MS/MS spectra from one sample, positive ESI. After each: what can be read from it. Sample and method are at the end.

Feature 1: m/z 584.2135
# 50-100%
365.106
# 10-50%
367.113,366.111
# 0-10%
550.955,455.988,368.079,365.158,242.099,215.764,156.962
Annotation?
Ranked ion formulas (unconfirmed): C30H34NO11+ 0.30; C21H39NNaO16+ 0.13. It comes off at 40 s.

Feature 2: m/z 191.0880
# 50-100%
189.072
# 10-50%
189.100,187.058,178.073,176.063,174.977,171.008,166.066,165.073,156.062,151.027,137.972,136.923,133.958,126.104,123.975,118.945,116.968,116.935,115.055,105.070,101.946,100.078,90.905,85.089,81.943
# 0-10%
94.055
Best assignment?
Composition C15H11+; not identified further. May be an in-source fragment. It comes off at 284 s.

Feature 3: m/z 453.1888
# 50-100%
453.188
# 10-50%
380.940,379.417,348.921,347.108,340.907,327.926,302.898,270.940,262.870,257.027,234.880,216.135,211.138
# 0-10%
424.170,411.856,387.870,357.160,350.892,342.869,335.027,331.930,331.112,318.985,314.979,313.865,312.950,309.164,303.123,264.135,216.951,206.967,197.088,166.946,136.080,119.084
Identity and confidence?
Ion formula probably C24H30NaO7+. This ion alone may not settle the call. Much of the strong signal is not assigned to this ion. It comes off at 296 s.

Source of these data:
Organism: Homo sapiens
Mass spectrometer: maXis
Material: breast milk
Method: RPLC positive mode, maXis impact HD
Data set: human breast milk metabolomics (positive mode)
Keywords: breast milk, prenatal, drugs
